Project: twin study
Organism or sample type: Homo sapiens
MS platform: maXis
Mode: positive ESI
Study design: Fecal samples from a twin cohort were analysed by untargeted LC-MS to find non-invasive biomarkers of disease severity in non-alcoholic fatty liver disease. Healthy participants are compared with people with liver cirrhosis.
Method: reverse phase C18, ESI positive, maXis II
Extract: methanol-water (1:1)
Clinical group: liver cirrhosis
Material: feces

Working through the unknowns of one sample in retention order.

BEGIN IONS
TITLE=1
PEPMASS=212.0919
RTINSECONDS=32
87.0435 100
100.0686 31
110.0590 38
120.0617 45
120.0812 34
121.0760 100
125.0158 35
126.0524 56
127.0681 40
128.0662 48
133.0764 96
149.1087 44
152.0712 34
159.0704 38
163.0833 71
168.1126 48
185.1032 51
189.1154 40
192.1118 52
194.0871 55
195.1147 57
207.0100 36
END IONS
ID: Neutral losses: C2H4O2 to 152.0712. By mass alone: 121.0760 C7H9N2+, 87.0435 C4H7O2+.

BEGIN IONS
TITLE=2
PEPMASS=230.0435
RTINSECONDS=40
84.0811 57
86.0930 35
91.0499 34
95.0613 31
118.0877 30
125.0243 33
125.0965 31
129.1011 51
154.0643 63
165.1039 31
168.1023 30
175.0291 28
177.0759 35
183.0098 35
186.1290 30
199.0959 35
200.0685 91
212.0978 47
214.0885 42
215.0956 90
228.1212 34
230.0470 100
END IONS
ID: Unassigned.

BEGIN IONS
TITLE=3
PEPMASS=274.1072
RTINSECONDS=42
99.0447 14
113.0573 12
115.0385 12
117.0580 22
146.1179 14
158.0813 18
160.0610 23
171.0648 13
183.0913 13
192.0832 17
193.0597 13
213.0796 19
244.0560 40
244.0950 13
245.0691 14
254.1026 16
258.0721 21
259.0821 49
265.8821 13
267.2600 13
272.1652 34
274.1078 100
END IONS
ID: Neutral losses: CH2O to 244.0950. By mass alone: 160.0610 C7H6N5+, 115.0385 C5H7O3+.

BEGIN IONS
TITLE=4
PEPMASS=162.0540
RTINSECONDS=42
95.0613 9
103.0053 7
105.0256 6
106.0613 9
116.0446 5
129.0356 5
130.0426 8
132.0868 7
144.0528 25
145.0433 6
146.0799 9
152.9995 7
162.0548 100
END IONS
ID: Ion formula probably C9H8NO2+. A better scan would help confirm this.

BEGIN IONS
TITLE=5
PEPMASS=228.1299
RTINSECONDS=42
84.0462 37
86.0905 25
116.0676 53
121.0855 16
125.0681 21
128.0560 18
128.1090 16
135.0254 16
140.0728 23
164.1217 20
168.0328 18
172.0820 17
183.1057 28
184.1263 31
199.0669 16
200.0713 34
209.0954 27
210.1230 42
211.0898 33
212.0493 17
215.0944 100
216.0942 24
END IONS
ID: By mass alone: 121.0855 C5H13O3+.

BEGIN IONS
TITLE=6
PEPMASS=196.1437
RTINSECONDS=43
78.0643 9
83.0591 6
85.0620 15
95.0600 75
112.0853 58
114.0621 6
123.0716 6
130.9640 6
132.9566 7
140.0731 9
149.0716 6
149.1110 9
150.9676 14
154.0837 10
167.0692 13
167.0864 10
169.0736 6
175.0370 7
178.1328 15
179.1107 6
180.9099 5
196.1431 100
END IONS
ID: Likely formula C10H17N3O ([M+H]+, ion C10H18N3O+).

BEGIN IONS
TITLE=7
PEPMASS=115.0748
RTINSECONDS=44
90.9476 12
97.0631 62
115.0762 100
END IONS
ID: Composition C6H11O2+; not identified further. A better scan would help confirm this.

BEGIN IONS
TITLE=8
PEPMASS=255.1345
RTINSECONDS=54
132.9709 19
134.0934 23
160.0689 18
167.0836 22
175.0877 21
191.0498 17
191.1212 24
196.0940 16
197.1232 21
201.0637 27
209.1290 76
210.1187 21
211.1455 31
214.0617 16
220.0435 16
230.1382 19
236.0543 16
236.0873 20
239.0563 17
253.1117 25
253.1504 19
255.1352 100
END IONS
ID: Neutral losses: CO2 to 211.1455, CH2O2 to 209.1290.

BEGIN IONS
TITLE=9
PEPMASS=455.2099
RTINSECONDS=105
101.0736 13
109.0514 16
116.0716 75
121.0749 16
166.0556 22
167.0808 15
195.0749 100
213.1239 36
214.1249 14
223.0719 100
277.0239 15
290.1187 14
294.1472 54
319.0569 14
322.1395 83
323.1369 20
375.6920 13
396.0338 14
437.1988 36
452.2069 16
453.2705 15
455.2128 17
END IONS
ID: Neutral losses: H2O to 437.1988. By mass alone: 167.0808 C8H11N2O2+, 121.0749 C7H9N2+.

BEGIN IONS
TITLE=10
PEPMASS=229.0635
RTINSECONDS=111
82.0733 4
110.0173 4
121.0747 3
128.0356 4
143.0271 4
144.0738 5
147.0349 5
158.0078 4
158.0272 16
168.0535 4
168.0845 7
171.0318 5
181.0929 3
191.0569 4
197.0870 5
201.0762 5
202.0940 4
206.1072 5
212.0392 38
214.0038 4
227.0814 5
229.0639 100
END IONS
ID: Ion formula probably C9H13N2O3S+. The call may need more than this one scan.

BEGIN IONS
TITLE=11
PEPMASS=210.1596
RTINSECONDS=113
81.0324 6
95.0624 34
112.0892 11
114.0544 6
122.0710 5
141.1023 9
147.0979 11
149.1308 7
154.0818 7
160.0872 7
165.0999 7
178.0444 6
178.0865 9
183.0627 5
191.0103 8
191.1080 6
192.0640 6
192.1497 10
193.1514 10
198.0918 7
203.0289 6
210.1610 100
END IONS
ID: Neutral losses: H2O to 192.1497. By mass alone: 141.1023 C7H13N2O+.

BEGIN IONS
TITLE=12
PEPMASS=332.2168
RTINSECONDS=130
84.0425 7
87.0989 7
125.1037 7
129.1024 10 C6H13N2O+
173.1273 100 C8H17N2O2+
174.1334 12
181.0594 7 C8H9N2O3+
187.1411 10
190.0833 11
192.1459 7
197.0752 7
201.1240 39
202.1284 11
213.0645 7
215.1478 9
226.0923 11
228.1083 10
239.0978 7
243.0134 8
260.1017 11
297.1026 8
330.1486 17
END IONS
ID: Ion formula probably C15H30N3O5+.
Chance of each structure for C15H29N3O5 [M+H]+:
- Thr-Val-Ile, CCC(C)C(NC(=O)C(NC(=O)C(N)C(C)O)C(C)C)C(=O)O (14%)
- Ser-Ile-Ile, CCC(C)C(NC(=O)C(NC(=O)C(N)CO)C(C)CC)C(=O)O (10%)
- Thr-Val-Leu, CC(C)CC(NC(=O)C(NC(=O)C(N)C(C)O)C(C)C)C(=O)O (10%)
- Ser-Leu-Ile, CCC(C)C(NC(=O)C(CC(C)C)NC(=O)C(N)CO)C(=O)O (5%)
- Ser-Ile-Leu, CCC(C)C(NC(=O)C(N)CO)C(=O)NC(CC(C)C)C(=O)O (3%)
- other (58%)

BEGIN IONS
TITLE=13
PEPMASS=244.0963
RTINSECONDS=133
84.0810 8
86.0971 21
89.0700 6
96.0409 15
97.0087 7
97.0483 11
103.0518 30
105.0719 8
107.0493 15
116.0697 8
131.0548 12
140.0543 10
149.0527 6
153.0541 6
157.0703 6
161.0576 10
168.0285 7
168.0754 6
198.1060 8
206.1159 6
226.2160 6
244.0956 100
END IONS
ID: Ion formula probably C14H14NO3+.

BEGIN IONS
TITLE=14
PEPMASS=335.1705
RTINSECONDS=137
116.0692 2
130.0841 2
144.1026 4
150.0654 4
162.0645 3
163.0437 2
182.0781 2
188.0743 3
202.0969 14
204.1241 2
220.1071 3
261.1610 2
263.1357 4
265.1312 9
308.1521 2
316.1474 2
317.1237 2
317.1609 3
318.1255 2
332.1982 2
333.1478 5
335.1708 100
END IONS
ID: Ion formula probably C16H23N4O4+.

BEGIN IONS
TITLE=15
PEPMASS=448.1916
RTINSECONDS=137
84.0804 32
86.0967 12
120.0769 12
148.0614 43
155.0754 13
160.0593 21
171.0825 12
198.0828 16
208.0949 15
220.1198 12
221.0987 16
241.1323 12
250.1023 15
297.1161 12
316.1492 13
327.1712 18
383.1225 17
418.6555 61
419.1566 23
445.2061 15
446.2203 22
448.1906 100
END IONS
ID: Neutral losses: C5H8O4 to 316.1492. By mass alone: 86.0967 C5H12N+, 84.0804 C5H10N+.

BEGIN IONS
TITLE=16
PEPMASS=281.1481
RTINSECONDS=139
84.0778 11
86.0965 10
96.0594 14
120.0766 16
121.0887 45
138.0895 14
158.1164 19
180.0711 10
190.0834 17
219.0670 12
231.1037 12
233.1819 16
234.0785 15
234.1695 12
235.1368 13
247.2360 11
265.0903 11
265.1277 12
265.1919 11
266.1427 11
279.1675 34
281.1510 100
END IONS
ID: Neutral losses: C3H9NO2 to 190.0834. By mass alone: 86.0965 C5H12N+.

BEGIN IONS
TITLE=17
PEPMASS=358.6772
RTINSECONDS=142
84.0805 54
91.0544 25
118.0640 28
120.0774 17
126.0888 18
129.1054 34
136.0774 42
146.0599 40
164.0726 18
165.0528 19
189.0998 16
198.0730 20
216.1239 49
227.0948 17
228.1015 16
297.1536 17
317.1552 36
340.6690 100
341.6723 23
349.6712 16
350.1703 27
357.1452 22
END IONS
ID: By mass alone: 118.0640 C8H8N+, 91.0544 C7H7+, 84.0805 C5H10N+.

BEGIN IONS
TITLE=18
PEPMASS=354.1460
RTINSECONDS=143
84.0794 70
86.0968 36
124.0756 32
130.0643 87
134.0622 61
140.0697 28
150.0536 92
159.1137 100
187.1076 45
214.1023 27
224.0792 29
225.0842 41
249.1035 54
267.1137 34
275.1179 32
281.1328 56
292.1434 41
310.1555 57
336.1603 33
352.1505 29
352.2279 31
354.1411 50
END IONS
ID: Ion formula probably C19H20N3O4+. A better scan would help confirm this.

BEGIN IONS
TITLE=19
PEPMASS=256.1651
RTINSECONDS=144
110.0713 2
124.1121 2
126.0666 2
168.1393 9
169.1387 2
186.1467 6
187.1441 2
206.0876 2
210.1629 4
211.1485 3
212.1234 3
227.1273 3
234.1410 3
238.1548 86 C12H20N3O2+ loss of H2O
239.0829 2
239.1087 2
239.1339 4
239.1574 11
241.0741 2
256.1647 100 precursor
END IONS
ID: Ion formula probably C12H22N3O3+. This ion alone may not settle the call.

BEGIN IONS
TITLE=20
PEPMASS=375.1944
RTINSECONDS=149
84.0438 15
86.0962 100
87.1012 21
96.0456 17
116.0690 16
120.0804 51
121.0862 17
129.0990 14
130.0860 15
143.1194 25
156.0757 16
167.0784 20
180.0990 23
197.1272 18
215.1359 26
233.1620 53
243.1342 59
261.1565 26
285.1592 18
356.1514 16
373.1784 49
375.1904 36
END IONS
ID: By mass alone: 156.0757 C6H10N3O2+, 130.0860 C6H12NO2+, 120.0804 C8H10N+, 86.0962 C5H12N+, 84.0438 C4H6NO+.

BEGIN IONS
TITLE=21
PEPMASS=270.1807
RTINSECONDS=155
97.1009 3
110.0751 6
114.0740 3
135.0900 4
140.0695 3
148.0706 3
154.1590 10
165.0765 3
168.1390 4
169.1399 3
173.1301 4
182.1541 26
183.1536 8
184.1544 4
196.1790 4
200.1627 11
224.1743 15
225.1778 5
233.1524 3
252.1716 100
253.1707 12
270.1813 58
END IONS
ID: Neutral losses: CH2O2 to 224.1743. By mass alone: 154.1590 C10H20N+.

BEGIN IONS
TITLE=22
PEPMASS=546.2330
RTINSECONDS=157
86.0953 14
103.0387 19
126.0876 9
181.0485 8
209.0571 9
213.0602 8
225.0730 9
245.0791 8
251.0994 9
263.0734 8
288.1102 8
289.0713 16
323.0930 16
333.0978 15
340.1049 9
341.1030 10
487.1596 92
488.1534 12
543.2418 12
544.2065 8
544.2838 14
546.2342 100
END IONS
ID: Neutral losses: C3H9N to 487.1596. By mass alone: 103.0387 C4H7O3+, 86.0953 C5H12N+.
